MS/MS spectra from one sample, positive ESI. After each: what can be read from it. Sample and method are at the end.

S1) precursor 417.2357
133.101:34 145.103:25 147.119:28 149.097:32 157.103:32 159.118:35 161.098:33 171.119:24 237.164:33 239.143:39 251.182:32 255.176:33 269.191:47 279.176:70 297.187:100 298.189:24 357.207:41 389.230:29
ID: Small ions: 133.101 C10H13+. No confident formula. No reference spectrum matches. tR 6.0 min.

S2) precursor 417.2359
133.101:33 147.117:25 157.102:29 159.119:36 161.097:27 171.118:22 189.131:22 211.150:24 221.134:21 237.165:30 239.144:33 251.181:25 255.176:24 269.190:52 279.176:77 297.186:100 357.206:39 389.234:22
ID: Ranked ion formulas (unconfirmed): C23H33N2O5+ (91% of fragment height). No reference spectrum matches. tR 6.1 min.

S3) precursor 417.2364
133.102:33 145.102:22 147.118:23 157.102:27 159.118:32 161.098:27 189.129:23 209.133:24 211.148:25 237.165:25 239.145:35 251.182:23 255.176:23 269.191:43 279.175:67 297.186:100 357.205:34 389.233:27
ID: Ranked ion formulas (unconfirmed): C23H33N2O5+ (96% of fragment height). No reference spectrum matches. tR 6.1 min.

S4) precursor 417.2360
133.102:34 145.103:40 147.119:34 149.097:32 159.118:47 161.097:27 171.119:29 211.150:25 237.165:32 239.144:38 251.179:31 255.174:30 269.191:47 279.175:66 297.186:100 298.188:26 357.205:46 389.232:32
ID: Ranked ion formulas (unconfirmed): C23H33N2O5+ (91% of fragment height). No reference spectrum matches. tR 6.0 min.

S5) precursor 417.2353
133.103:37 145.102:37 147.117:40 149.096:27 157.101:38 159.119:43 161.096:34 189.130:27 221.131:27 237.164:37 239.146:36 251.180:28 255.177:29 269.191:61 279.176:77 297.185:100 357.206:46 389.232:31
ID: Small ions: 157.101 C12H13+. No confident formula. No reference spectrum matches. tR 6.0 min.

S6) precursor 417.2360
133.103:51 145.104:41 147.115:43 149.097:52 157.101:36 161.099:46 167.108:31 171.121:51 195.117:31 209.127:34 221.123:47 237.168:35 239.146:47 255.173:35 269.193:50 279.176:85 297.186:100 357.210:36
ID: No confident formula. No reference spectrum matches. tR 5.9 min.

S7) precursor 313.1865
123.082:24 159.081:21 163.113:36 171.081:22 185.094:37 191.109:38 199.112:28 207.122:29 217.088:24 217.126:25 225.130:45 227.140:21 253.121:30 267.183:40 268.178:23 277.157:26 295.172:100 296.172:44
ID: Losses from the precursor: CH2O2 to 267.183. Small ions: 123.082 C8H11O+. No confident formula. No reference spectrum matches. tR 6.3 min.

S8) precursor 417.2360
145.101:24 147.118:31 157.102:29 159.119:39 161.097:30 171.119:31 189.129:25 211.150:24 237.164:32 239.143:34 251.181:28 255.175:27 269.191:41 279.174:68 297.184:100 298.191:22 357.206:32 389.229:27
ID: No confident formula. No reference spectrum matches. tR 6.1 min.

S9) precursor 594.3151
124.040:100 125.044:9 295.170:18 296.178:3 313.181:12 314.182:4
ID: Ion formula probably C31H46NO10+. The selected precursor is its M+2 isotope peak. Estimated probability 0.53. tR 5.5 min.

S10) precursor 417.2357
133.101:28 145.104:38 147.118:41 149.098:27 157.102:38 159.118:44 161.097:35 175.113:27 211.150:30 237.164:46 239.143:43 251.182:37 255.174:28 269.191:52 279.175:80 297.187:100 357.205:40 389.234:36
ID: No confident formula. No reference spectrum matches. tR 6.0 min.

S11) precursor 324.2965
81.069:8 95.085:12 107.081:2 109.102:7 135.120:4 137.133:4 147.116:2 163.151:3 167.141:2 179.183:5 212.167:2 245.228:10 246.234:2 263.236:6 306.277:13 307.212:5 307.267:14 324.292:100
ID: Losses from the precursor: NH3 to 307.267. Small ions: 109.102 C8H13+. No confident formula. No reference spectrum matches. tR 5.3 min.

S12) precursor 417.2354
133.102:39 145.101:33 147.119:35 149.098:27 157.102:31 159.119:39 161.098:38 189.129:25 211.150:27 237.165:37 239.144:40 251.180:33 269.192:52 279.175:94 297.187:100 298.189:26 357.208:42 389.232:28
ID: No confident formula. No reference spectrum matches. tR 6.0 min.

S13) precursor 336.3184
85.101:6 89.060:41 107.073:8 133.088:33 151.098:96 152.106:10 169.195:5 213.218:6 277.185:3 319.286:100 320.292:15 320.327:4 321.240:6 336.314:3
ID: Small ions: 89.060 C4H9O2+, 85.101 C6H13+. No confident formula. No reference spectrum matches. tR 5.7 min.

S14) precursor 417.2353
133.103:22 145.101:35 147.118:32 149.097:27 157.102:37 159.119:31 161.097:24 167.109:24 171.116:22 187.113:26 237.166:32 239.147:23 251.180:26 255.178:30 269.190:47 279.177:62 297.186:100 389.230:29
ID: Small ions: 145.101 C11H13+. No confident formula. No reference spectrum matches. tR 5.9 min.

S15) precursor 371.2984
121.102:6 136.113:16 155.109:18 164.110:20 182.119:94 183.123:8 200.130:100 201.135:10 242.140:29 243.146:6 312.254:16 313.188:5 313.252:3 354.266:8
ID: Small ions: 136.113 C9H14N+, 121.102 C9H13+. No confident formula. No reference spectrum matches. tR 5.9 min.

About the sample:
Sample origin: Euphorbia amygdaloides
Mass spectrometer: Maxis II q-TOF
Preparation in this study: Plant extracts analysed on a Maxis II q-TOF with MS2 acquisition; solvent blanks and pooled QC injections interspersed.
Material: stem
Study: Various plant parts
